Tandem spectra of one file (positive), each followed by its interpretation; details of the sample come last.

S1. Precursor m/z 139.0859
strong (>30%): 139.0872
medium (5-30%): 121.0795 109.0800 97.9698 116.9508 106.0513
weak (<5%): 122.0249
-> Best ion formula, uncertain: C7H11N2O+. RT = 0.8 min

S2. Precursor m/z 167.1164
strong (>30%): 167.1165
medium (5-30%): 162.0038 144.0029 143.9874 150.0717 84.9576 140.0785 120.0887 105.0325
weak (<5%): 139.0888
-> Best ion formula, uncertain: C9H15N2O+. This scan alone may not settle the call. RT = 1.0 min

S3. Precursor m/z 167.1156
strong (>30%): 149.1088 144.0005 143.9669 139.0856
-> Best ion formula, uncertain: C9H15N2O+. This scan alone may not settle the call. RT = 1.0 min

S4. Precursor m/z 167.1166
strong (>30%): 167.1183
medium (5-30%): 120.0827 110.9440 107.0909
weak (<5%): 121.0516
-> Best ion formula, uncertain: C9H15N2O+. This scan alone may not settle the call. RT = 1.1 min

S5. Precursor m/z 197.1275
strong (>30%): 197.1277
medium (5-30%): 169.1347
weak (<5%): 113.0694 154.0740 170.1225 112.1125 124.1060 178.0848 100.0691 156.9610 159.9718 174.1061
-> Best ion formula, uncertain: C10H17N2O2+. RT = 1.1 min.
Peaks:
  197.1277 C10H17N2O2+ (precursor)
  169.1347 C9H17N2O+
  113.0694 C5H9N2O+
  112.1125 C7H14N+

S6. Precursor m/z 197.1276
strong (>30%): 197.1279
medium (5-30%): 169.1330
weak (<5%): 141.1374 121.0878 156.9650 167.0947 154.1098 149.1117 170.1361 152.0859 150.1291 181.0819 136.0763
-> C10H17N2O2+; most likely C10H16N2O2 as [M+H]+. No structure assigned. RT = 1.1 min.
Peaks:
  197.1279 C10H17N2O2+ (precursor)
  169.1330 C9H17N2O+
  141.1374 C8H17N2+
  136.0763 C8H10NO+

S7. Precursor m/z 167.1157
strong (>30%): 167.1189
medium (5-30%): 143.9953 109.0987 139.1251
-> Best ion formula, uncertain: C9H15N2O+. This scan alone may not settle the call. RT = 1.1 min

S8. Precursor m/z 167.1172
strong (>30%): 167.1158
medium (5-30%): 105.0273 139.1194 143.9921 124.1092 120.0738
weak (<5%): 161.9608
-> Best ion formula, uncertain: C9H15N2O+. This scan alone may not settle the call. RT = 1.1 min

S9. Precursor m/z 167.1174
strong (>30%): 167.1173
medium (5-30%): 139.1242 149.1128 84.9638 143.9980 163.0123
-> Best ion formula, uncertain: C9H15N2O+. RT = 1.1 min

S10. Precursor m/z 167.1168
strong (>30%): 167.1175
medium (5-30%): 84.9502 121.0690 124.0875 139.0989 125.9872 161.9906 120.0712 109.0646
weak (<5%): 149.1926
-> Best ion formula, uncertain: C9H15N2O+. This scan alone may not settle the call. RT = 1.2 min

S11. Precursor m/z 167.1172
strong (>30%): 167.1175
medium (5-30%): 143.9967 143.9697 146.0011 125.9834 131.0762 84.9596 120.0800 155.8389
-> Best ion formula, uncertain: C9H15N2O+. Another ion of the same compound would help confirm this. RT = 1.2 min

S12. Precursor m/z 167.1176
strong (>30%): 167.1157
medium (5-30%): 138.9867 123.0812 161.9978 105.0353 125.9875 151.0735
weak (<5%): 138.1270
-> Best ion formula, uncertain: C9H15N2O+. Another ion of the same compound would help confirm this. RT = 1.2 min

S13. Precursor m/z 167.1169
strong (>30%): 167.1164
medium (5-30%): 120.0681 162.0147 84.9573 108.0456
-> Best ion formula, uncertain: C9H15N2O+. RT = 1.2 min.
Peaks:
  167.1164 C9H15N2O+ (precursor)
  108.0456 C6H6NO+

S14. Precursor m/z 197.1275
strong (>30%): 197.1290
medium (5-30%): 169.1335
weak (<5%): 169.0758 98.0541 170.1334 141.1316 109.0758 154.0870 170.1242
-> Best ion formula, uncertain: C10H17N2O2+. RT = 1.6 min.
Peaks:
  197.1290 C10H17N2O2+ (precursor)
  169.1335 C9H17N2O+
  154.0870 C8H12NO2+
  109.0758 C6H9N2+

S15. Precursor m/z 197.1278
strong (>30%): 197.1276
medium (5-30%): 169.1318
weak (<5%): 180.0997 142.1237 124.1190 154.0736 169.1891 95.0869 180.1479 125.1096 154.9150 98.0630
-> Best ion formula, uncertain: C10H17N2O2+. RT = 1.9 min.
Peaks:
  197.1276 C10H17N2O2+ (precursor)
  180.0997 C10H14NO2+
  169.1318 C9H17N2O+
  142.1237 C8H16NO+
  95.0869 C7H11+
Possible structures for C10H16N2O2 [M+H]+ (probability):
  CCCC1NC(=O)C2CCCN2C1=O: 0.11
  2-(oxolan-2-yl)-4-propan-2-yl-1,4-dihydroimidazol-5-one, CC(C)C1N=C(C2CCCO2)NC1=O: 0.03
  not listed: 0.86

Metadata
Acquired on: maXis
Study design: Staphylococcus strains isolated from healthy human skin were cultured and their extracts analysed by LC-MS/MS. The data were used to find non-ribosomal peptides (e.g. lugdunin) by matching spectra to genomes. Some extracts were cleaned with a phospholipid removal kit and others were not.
Run type: blank
Data set: Staphylococcus healthy skin isolates
Repository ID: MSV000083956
